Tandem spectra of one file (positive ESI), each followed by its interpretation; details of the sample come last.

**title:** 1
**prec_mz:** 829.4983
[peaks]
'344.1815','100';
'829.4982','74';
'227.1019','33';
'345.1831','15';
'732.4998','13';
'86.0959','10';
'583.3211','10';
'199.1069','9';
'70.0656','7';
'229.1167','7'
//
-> Small ions: 86.0959 C5H12N+, 70.0656 C4H8N+. Observed at 8.8 min.

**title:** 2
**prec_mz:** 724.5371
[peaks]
'724.5335','100' C41H74NO9+ precursor;
'180.0866','39' C6H14NO5+;
'222.0963','25' C8H16NO6+;
'164.0083','23';
'162.0757','21' C6H12NO4+;
'120.9667','20';
'706.5213','14' C41H72NO8+;
'563.5046','11' C36H67O4+;
'204.0854','10' C8H14NO5+;
'252.1077','8' C9H18NO7+
//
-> [M+H]+ of C41H73NO9; a weak lead is Bacteriohopanepentol ether, CC(CC(O)C(O)C(O)C(O)COC1C(N)C(O)C(O)C1(O)CO)C1CCC2(C)C1CCC1(C)C2CCC2C3(C)CCCC(C)(C)C3CCC21C or something close to it. Class: Prenol lipids. (p = 0.52). Observed at 14.3 min.
Possible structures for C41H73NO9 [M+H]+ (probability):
0.43 Bacteriohopanepentol ether, CC(CC(O)C(O)C(O)C(O)COC1C(N)C(O)C(O)C1(O)CO)C1CCC2(C)C1CCC1(C)C2CCC2C3(C)CCCC(C)(C)C3CCC21C
0.57 something else

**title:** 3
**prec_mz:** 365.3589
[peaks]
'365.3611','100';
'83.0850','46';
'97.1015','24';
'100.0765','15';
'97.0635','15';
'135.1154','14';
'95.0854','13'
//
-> Tentative composition C24H46NO+. What was isolated is the M+1 isotope of that ion. (p = 0.62). Observed at 17.9 min.

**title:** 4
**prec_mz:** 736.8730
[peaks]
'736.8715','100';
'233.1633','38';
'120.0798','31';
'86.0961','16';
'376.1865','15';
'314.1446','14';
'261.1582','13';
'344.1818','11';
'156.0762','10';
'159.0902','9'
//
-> Small ions: 156.0762 C6H10N3O2+, 86.0961 C5H12N+. Possible markers: 86.0961 (leucine or isoleucine immonium). Observed at 8.3 min.

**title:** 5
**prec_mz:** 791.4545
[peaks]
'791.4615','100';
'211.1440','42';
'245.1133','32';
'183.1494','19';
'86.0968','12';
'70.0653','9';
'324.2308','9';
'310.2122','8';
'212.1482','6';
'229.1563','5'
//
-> Small ions: 86.0968 C5H12N+, 70.0653 C4H8N+. Possible markers: 86.0968 (leucine or isoleucine immonium), 70.0653 (proline immonium). Observed at 8.5 min.

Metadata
Sample origin: Burkholderia
Acquired on: impact
Preparation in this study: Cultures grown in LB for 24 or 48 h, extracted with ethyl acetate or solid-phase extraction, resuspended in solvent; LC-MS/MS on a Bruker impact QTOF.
This injection: medium: LB; time: 24 h; extract: solid-phase extraction; strain: Burkholderia thailandensis E264
Dataset: Burkholderia trimethoprim LB
Tags: Burkholderia, Trimethoprim
